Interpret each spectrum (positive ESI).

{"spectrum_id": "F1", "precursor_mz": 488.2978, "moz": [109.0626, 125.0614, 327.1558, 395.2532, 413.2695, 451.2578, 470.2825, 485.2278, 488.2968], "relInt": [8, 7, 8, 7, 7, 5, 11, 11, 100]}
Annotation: Ion formula C26H43NNaO6+; adduct and structure open. A better scan would help confirm this. Retention 183 s.

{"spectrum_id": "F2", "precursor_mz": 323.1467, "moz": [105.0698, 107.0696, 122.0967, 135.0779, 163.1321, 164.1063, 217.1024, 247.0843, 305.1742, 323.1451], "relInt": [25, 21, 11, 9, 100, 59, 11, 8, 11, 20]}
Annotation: Ion formula probably C15H24NaO6+. The call may need more than this one scan. Confidence 0.71. Retention 168 s.

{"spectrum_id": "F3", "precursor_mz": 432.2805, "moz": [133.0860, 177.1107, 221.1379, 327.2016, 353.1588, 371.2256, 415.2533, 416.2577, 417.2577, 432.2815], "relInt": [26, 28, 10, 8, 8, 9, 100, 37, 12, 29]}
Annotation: Ion formula probably C18H42NO10+. This ion alone may not settle the call. Confidence 0.67. Retention 160 s.

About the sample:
Sample origin: Cyanobacteria
Acquired on: maXis
Study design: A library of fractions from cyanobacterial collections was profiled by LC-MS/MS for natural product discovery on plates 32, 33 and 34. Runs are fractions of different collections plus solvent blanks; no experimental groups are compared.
Data set: Cyanobacteria Plate 32 33 34
Keywords: cyanobacterial extracts
